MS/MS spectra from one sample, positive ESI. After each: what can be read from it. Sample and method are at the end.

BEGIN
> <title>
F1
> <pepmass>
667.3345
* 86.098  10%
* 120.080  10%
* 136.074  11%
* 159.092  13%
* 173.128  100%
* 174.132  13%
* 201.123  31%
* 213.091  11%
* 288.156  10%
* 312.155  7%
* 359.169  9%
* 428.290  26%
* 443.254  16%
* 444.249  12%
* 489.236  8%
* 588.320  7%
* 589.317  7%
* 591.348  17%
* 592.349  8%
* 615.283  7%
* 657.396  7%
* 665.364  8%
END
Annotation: Small ions: 120.080 C8H10N+. Elutes at 4.6 min.

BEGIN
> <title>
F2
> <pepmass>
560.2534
* 86.098  8%
* 102.055  10% = C4H8NO2+
* 104.055  8%
* 120.083  17%
* 129.106  7%
* 159.092  100% = C10H11N2+
* 160.096  10%
* 167.080  18% = C8H11N2O2+
* 173.122  9%
* 185.171  7%
* 187.085  18% = C9H9N5+•
* 202.079  10%
* 217.129  8% = C8H17N4O3+
* 234.158  6%
* 263.137  7%
* 272.176  19% = C16H22N3O+
* 301.153  18%
* 302.157  10% = C18H24NOS+
* 401.169  9%
* 429.162  15% = C26H25N2O2S+
* 430.166  7%
* 526.294  8%
END
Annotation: Likely formula C27H37N5O6S ([M+H]+, ion C27H38N5O6S+). A better scan would help confirm this. Elutes at 4.6 min.

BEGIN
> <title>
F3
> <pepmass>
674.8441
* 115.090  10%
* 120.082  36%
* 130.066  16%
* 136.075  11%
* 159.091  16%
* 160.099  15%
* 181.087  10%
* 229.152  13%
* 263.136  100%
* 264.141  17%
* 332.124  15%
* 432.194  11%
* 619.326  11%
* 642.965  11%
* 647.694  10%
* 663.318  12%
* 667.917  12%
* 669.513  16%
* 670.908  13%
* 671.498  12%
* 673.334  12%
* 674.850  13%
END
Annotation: Small ions: 159.091 C10H11N2+, 136.075 C8H10NO+. Possible markers: 159.091 (tryptophan immonium). Elutes at 4.6 min.

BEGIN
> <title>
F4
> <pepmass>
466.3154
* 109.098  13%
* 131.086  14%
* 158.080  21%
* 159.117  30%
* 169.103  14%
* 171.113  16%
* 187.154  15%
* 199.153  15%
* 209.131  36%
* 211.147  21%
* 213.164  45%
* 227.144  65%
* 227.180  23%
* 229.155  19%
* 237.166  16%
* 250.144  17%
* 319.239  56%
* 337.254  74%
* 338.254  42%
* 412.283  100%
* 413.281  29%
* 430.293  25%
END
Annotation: Composition C26H44NO6+; not identified further. A better scan would help confirm this. Elutes at 5.0 min.

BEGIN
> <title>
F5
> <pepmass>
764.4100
* 129.102  6% = C6H13N2O+
* 136.071  6% = C3H10N3O3+
* 140.079  6%
* 159.091  15% = C10H11N2+
* 160.094  7%
* 209.115  12% = C8H13N6O+
* 215.133  9%
* 272.175  54% = C16H22N3O+
* 273.183  10%
* 300.169  100% = C17H22N3O2+
* 300.677  6%
* 301.172  29%
* 373.166  9% = C22H21N4O2+
* 374.161  6% = C21H20N5O2+
* 413.247  10% = C29H33O2+
* 441.230  8% = C32H29N2+
* 465.247  10%
* 486.250  40%
* 487.249  8%
* 487.276  11% = C25H37N5O5+•
* 597.277  6%
* 599.363  7%
END
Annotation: Likely formula C43H53N7O6 ([M+H]+, ion C43H54N7O6+). Elutes at 5.3 min.
Possible structures for C43H53N7O6 [M+H]+ (probability): CCC(C)C(NC(=O)C(N)Cc1c[nH]c2ccccc12)C(=O)NC(Cc1c[nH]c2ccccc12)C(=O)NC(CC(C)C)C(=O)NC(Cc1ccccc1)C(=O)O (in silico), p=9% | CCC(C)C(NC(=O)C(N)Cc1c[nH]c2ccccc12)C(=O)NC(Cc1ccccc1)C(=O)NC(CC(C)C)C(=O)NC(Cc1c[nH]c2ccccc12)C(=O)O (in silico), p=4% | CC(C)CC(NC(=O)C(CC(C)C)NC(=O)C(Cc1c[nH]c2ccccc12)NC(=O)C(Cc1ccccc1)NC(=O)C(N)Cc1c[nH]c2ccccc12)C(=O)O, p=4% | other, p=83%

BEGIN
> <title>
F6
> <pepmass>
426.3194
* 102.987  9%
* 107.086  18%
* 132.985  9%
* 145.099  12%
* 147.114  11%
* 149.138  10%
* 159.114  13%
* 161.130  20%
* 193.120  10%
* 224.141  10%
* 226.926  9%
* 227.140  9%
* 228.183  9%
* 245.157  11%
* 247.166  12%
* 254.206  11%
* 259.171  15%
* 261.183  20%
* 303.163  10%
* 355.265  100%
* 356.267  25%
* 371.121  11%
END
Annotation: Best ion formula, uncertain: C24H44NO5+. Much of the strong signal is not assigned to this ion. Elutes at 5.5 min.

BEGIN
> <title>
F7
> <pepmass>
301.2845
* 134.973  7%
* 145.053  8%
* 147.044  8%
* 147.078  8%
* 151.079  7%
* 183.149  5%
* 183.176  6%
* 189.089  5%
* 199.925  10%
* 212.873  6%
* 240.233  100% = C15H30NO+
* 241.235  16%
* 243.250  5%
* 268.046  6%
* 275.135  10%
END
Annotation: Likely lauramidopropyl dimethylamine oxide, CCCCCCCCCCCC(=O)NCCC[N+](C)(C)[O-] or a close isomer (C17H36N2O2, [M+H]+). Class: Fatty Acyls. A better scan would help confirm this. Elutes at 5.6 min.
Possible structures for C17H36N2O2 [M+H]+ (probability): lauramidopropyl dimethylamine oxide, CCCCCCCCCCCC(=O)NCCC[N+](C)(C)[O-], p=70% | other, p=30%

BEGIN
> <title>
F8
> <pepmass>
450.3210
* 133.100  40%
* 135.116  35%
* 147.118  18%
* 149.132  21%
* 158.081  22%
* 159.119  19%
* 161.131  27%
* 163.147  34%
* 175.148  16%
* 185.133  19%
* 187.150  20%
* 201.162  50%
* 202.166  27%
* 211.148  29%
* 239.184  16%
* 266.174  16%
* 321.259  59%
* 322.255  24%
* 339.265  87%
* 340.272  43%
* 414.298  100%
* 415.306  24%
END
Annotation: Best ion formula, uncertain: C26H44NO5+. A better scan would help confirm this. Elutes at 5.6 min.

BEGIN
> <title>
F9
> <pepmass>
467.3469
* 121.102  16%
* 135.117  9% = C10H15+
* 147.116  15% = C11H15+
* 158.079  23%
* 175.145  12%
* 177.128  17% = C12H17O+
* 189.129  9%
* 201.164  23% = C15H21+
* 202.167  17%
* 213.162  10%
* 215.178  26% = C16H23+
* 227.178  9% = C17H23+
* 229.159  10% = C16H21O+
* 238.138  9%
* 239.180  19%
* 252.156  10%
* 257.196  15%
* 321.254  46% = C19H33N2O2+
* 322.263  14%
* 339.265  63%
* 414.298  100% = C26H40NO3+
* 415.301  36%
END
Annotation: [M+NH4]+ of C26H43NO5; a weak lead is Glycoursodeoxycholic acid, CC(CCC(=O)NCC(=O)O)C1CCC2C3C(O)CC4CC(O)CCC4(C)C3CCC12C or something close to it. Another ion of the same compound would help confirm this. Elutes at 5.6 min.

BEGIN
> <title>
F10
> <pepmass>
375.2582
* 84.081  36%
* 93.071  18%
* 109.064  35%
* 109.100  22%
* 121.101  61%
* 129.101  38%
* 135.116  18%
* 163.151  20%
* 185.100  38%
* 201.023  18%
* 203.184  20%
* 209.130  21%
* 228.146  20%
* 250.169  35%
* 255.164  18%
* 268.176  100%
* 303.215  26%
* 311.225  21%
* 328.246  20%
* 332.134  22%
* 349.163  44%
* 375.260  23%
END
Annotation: Small ions: 121.101 C9H13+, 109.100 C8H13+, 109.064 C7H9O+, 84.081 C5H10N+. Possible markers: 84.081 (lysine or pipecolate immonium). Elutes at 5.8 min.

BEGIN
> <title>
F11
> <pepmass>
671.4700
* 84.082  9%
* 129.103  81% = C6H13N2O+
* 130.106  6%
* 186.123  100% = C8H16N3O2+
* 187.122  3%
* 197.162  8%
* 243.146  4%
* 268.226  6% = C16H30NO2+
* 281.198  3%
* 294.275  3%
* 299.208  4% = C14H27N4O3+
* 309.135  5%
* 347.229  6%
* 404.248  7% = C17H34N5O6+
* 435.334  12% = C26H45NO4+•
* 453.343  17%
* 454.345  6%
* 538.432  8%
* 548.413  14% = C29H58NO8+
* 566.427  33% = C30H56N5O5+
* 567.431  17% = C27H59N4O8+
* 671.468  41% = C33H63N6O8+ precursor
END
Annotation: Likely formula C33H62N6O8 ([M+H]+, ion C33H63N6O8+). Elutes at 5.9 min.

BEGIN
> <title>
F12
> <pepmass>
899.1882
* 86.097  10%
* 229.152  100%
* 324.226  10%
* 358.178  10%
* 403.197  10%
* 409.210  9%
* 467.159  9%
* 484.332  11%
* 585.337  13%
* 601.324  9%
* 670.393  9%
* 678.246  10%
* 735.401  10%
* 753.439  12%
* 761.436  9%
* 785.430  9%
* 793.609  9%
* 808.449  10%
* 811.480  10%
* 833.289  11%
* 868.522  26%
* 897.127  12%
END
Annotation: Small ions: 86.097 C5H12N+. Elutes at 5.9 min.

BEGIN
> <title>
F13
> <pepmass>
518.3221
* 86.096  3%
* 104.107  12% = C5H14NO+
* 109.102  3%
* 125.002  7%
* 140.065  4%
* 146.981  6%
* 163.010  3%
* 163.149  3%
* 184.074  100% = C12H10NO+
* 184.127  3%
* 185.079  6%
* 193.118  3%
* 202.061  3%
* 258.107  8%
* 263.102  3%
* 311.255  13%
* 312.258  4%
* 343.102  3%
* 366.232  3%
* 457.234  9%
* 500.306  4%
* 518.326  9% = C26H49NO7P+ precursor
END
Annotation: A weak lead: LPC 18:3, C26H48NO7P, [M+H]+. A better scan would help confirm this. Elutes at 6.2 min.

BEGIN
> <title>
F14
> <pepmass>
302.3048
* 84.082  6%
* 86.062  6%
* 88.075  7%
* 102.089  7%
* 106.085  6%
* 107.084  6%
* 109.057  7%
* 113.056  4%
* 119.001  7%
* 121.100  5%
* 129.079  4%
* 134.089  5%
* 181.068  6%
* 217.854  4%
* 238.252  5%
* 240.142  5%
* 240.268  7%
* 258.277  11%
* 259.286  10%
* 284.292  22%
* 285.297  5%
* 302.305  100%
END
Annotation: Likely formula C18H39NO2 ([M+H]+, ion C18H40NO2+). Elutes at 6.2 min.

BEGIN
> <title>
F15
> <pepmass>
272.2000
* 91.052  4%
* 105.069  5% = C8H9+
* 120.045  4%
* 122.083  3%
* 130.066  5%
* 131.086  6% = C10H11+
* 136.088  4%
* 154.069  4%
* 158.062  4%
* 159.067  93% = C10H9NO+•
* 160.072  13%
* 161.072  4%
* 163.112  6% = C11H15O+
* 172.076  49% = C11H10NO+
* 173.079  17%
* 174.087  5%
* 184.078  10%
* 186.089  6%
* 200.108  9%
* 211.927  5%
* 214.120  10%
* 272.200  100% = C18H26NO+ precursor
END
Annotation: Tentatively 2-Nonylquinolin-4(1h)-One, CCCCCCCCCc1cc(=O)c2ccccc2[nH]1 (C18H25NO, [M+H]+). Class: Quinolines and derivatives. A better scan would help confirm this. Elutes at 6.3 min.
Possible structures for C18H25NO [M+H]+ (probability): 2-Nonylquinolin-4(1h)-One, CCCCCCCCCc1cc(=O)c2ccccc2[nH]1, p=68% | other, p=32%

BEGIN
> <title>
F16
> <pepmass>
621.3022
* 91.055  8% = C7H7+
* 95.086  8%
* 105.069  7% = C8H9+
* 109.103  7%
* 121.098  6%
* 129.055  6% = C6H9O3+
* 131.083  5%
* 133.100  8% = C10H13+
* 145.100  5%
* 147.116  10% = C11H15+
* 159.116  6% = C12H15+
* 186.137  5%
* 187.149  10%
* 189.160  5%
* 201.166  5%
* 203.179  17% = C15H23+
* 269.224  10%
* 283.017  5%
* 335.075  6% = C16H15O8+
* 361.273  100% = C23H37O3+
* 362.273  30%
* 473.201  7%
END
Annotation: Probably LPI 20:4, C29H49O12P, as [M+H]+. Elutes at 6.4 min.

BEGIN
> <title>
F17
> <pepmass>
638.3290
* 105.070  3%
* 107.085  4% = C8H11+
* 119.085  9% = C9H11+
* 121.103  3%
* 129.055  3%
* 130.059  2%
* 131.085  4% = C10H11+
* 133.101  6% = C10H13+
* 137.055  2%
* 161.098  4%
* 163.149  2%
* 171.117  4%
* 187.148  3%
* 203.179  11% = C15H23+
* 204.186  6%
* 266.127  2%
* 269.225  10% = C20H29+
* 287.239  5%
* 361.273  100% = C23H37O3+
* 362.276  26%
* 363.282  4%
* 437.190  2%
END
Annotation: Probably LPI 20:4, C29H49O12P, as [M+NH4]+. Elutes at 6.4 min.

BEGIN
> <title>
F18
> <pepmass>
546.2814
* 109.103  9%
* 119.084  14%
* 120.140  9%
* 120.966  17%
* 121.098  8%
* 129.070  24% = C10H9+
* 140.010  10% = C2H7NO4P+
* 149.129  10%
* 157.100  16% = C12H13+
* 171.114  11%
* 173.019  9%
* 174.131  8%
* 184.073  18% = C5H15NO4P+
* 187.147  11% = C14H19+
* 189.165  11%
* 201.174  9%
* 226.129  17%
* 270.240  14%
* 337.273  30% = C21H37O3+
* 338.278  13%
* 361.273  100% = C23H37O3+
* 362.276  30%
END
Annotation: Likely formula C26H44NO9P ([M+H]+, ion C26H45NO9P+). Elutes at 6.4 min.

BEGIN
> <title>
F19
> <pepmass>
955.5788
* 136.084  3%
* 146.983  4%
* 184.074  3%
* 212.102  2%
* 256.137  3%
* 299.165  2%
* 337.273  21% = C21H37O3+
* 338.270  4%
* 478.294  10% = C30H40NO4+
* 483.247  19%
* 484.251  4%
* 484.281  3%
* 520.342  5%
* 522.365  2%
* 540.246  2%
* 542.320  100%
* 543.322  26%
* 544.333  2%
* 582.234  2%
* 743.312  3%
END
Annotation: Best ion formula, uncertain: C46H89N2O14P2+. A better scan would help confirm this. Elutes at 6.4 min.

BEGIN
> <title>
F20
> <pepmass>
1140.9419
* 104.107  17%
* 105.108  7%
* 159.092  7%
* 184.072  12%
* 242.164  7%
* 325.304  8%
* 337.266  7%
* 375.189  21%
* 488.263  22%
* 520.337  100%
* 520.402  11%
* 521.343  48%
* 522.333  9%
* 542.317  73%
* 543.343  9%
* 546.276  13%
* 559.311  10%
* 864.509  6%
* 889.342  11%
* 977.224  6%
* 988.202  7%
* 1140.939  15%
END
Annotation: Small ions: 159.092 C10H11N2+, 104.107 C5H14NO+. Possible markers: 104.107 (choline). Elutes at 6.4 min.

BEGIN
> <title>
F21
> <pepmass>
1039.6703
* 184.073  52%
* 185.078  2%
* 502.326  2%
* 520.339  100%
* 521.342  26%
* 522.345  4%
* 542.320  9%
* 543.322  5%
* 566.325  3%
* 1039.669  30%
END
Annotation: Best ion formula, uncertain: C52H101N2O14P2+. Much of the strong signal is not assigned to this ion. Elutes at 6.4 min.

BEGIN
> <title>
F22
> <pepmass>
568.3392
* 97.056  5%
* 98.984  5% = H4O4P+
* 107.087  4%
* 109.101  4% = C8H13+
* 129.067  4%
* 133.096  5%
* 146.982  12%
* 150.092  4%
* 157.103  4%
* 184.073  100% = C5H15NO4P+
* 185.074  8%
* 195.032  4%
* 250.040  4%
* 282.280  16%
* 361.283  4%
* 384.253  4% = C24H34NO3+
* 385.274  7% = C25H37O3+
* 471.152  5%
* 472.153  6%
* 481.226  8%
* 489.162  6%
* 507.246  9%
END
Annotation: A weak lead: LPC 22:6, C30H50NO7P, [M+H]+. Elutes at 6.5 min.

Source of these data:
Source: Homo sapiens
Mass spectrometer: maXis
Preparation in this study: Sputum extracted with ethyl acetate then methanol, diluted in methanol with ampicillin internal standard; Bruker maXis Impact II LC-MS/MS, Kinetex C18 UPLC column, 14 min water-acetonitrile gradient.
This injection: material: sputum; method: Bruker maXis Impact II, C18 reversed-phase LC-MS/MS; extract: ethyl acetate and methanol; clinical group: cystic fibrosis
Data set: Longitudinal CF Sputum Samples
